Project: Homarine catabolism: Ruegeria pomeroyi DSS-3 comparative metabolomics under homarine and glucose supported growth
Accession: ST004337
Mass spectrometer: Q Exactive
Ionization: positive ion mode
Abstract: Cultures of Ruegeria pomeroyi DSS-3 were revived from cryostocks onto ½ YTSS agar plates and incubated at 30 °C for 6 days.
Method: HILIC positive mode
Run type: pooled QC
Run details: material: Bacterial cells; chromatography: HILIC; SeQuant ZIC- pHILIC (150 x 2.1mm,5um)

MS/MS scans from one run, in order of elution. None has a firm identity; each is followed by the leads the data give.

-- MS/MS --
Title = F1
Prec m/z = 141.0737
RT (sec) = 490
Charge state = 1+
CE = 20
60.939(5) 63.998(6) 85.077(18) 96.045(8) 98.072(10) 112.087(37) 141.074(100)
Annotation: Not annotated. The spectrum may be mixed.

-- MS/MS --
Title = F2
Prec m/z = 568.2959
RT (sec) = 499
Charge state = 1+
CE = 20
99.045(100) [C5H7O2+] 143.070(3) 219.784(3) 231.123(2) 347.170(7) [C16H27O8+] 568.297(4) [C25H46NO13+ precursor]
Annotation: Ion C25H46NO13+, likely [M+NH4]+ of C25H42O13; structure open.

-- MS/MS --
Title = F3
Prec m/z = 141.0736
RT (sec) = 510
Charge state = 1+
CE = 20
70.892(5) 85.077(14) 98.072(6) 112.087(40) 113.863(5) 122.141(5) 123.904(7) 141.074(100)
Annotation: Unassigned. The spectrum may be mixed.
